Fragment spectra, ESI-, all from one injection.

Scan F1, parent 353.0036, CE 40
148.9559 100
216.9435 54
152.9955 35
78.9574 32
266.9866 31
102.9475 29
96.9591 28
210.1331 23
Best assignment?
Reads as inorganic or metal-containing ion. Confidence 0.80. The spectrum may be mixed. tR 484 s.

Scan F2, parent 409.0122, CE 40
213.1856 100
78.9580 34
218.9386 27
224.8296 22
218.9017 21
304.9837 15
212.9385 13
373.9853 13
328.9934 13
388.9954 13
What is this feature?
Reads as inorganic or metal-containing ion. Confidence 0.65. The spectrum may be mixed. tR 484 s.

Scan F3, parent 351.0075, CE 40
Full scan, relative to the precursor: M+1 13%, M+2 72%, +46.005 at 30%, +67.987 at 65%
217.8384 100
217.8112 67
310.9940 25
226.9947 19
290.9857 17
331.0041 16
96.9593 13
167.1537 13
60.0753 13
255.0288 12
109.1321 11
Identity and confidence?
Neutral losses: C2H4O2 to 290.9857. Formula: undetermined. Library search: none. tR 484 s.

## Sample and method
Organism: Edwardsiella tarda
Acquired on: Agilent 6470A
Medium: M9 minimal medium
Treatment: exogenous L-arginine
Strain: ATCC 15947
Material: Bacterial cells
Time: 5 h
Sample: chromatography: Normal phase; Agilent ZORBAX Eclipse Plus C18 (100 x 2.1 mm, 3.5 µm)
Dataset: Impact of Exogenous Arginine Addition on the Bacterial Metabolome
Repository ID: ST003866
